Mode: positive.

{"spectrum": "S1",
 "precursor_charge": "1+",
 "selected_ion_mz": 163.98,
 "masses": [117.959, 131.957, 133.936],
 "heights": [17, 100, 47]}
Likely inorganic or metal-containing ion. A better scan would help confirm this. Eluted at 15.3 min.

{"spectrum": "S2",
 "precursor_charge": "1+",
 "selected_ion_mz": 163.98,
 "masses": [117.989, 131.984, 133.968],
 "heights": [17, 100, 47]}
Likely inorganic or metal-containing ion. A better scan would help confirm this. Eluted at 15.2 min.

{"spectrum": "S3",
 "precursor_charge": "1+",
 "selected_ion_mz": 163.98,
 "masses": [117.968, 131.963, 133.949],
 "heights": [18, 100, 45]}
Likely inorganic or metal-containing ion. A better scan would help confirm this. Eluted at 15.1 min.

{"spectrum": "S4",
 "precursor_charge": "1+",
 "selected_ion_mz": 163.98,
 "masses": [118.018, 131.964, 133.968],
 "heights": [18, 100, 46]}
Likely inorganic or metal-containing ion. A better scan would help confirm this. Eluted at 15.3 min.

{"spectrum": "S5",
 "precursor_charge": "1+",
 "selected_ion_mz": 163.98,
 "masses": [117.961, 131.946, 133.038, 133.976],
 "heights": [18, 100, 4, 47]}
Reads as iron adduct ion (FeC6H6NO+). A better scan would help confirm this. Eluted at 15.4 min.

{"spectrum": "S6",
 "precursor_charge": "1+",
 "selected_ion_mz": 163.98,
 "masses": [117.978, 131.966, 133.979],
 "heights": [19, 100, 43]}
Likely inorganic or metal-containing ion. A better scan would help confirm this. Eluted at 15.4 min.

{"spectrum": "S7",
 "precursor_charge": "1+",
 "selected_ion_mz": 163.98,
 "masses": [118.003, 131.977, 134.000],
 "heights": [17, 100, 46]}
Likely inorganic or metal-containing ion. A better scan would help confirm this. Eluted at 15.1 min.

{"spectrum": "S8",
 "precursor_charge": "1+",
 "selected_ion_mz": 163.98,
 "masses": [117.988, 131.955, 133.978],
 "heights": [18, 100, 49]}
Reads as iron adduct ion (FeC6H6NO+). A better scan would help confirm this. Eluted at 15.4 min.

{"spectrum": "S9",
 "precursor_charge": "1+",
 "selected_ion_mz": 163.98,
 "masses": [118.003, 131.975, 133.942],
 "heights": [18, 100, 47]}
Likely inorganic or metal-containing ion. Eluted at 15.2 min.

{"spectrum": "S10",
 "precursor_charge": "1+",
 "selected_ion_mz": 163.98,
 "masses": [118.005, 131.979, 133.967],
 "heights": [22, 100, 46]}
Likely inorganic or metal-containing ion. A better scan would help confirm this. Eluted at 15.1 min.

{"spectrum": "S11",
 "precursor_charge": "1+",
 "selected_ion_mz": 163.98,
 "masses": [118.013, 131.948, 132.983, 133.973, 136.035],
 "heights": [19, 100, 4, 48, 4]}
Likely inorganic or metal-containing ion. A better scan would help confirm this. Eluted at 15.2 min.

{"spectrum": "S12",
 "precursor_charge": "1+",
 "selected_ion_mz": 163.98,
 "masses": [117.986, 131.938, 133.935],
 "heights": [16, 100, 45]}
Likely inorganic or metal-containing ion. Eluted at 15.2 min.

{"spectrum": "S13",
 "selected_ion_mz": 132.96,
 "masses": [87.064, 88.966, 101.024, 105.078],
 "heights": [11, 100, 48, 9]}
Likely inorganic or metal-containing ion. A better scan would help confirm this. Eluted at 13.5 min.

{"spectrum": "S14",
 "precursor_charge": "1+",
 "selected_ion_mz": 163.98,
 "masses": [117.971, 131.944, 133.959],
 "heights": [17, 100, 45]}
Likely inorganic or metal-containing ion. A better scan would help confirm this. Eluted at 15.3 min.

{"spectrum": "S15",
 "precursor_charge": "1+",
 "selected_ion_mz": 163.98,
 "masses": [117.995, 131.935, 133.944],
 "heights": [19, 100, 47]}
Likely inorganic or metal-containing ion. A better scan would help confirm this. Eluted at 15.2 min.

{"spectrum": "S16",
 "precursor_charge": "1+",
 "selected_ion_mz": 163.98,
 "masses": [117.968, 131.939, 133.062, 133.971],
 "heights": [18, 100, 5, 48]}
Likely inorganic or metal-containing ion. Eluted at 15.2 min.

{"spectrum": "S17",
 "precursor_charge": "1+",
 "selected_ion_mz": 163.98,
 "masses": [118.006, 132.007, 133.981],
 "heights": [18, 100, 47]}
Reads as iron adduct ion (FeC6H6NO+). A better scan would help confirm this. Eluted at 15.3 min.

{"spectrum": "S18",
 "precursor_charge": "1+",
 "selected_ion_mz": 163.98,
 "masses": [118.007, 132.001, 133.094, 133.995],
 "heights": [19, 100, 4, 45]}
Likely inorganic or metal-containing ion. A better scan would help confirm this. Eluted at 15.4 min.

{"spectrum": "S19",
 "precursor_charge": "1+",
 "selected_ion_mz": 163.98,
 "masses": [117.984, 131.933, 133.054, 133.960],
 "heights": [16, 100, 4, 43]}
Likely inorganic or metal-containing ion. Eluted at 15.2 min.

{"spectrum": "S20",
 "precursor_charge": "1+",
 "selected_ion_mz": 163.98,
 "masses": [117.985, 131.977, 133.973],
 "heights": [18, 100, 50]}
Likely inorganic or metal-containing ion. Eluted at 15.4 min.

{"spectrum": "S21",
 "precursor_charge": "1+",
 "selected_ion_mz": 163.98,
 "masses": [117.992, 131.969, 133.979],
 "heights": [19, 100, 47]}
Likely inorganic or metal-containing ion. A better scan would help confirm this. Eluted at 15.3 min.

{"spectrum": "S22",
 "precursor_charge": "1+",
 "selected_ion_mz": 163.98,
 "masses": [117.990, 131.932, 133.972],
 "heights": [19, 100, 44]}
Likely inorganic or metal-containing ion. Eluted at 15.1 min.

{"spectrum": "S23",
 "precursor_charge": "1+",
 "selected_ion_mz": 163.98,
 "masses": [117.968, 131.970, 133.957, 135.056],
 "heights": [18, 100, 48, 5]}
Likely inorganic or metal-containing ion. A better scan would help confirm this. Eluted at 15.3 min.

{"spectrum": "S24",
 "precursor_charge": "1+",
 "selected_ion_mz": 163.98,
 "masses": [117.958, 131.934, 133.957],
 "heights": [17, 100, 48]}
Likely inorganic or metal-containing ion. A better scan would help confirm this. Eluted at 15.5 min.

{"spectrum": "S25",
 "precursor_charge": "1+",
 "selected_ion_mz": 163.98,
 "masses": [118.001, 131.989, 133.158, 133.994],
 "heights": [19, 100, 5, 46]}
Likely inorganic or metal-containing ion. A better scan would help confirm this. Eluted at 15.4 min.

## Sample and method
MS platform: LTQ Orbitrap Velos (Thermo Scientific)
Sample: run type: pooled QC
Study: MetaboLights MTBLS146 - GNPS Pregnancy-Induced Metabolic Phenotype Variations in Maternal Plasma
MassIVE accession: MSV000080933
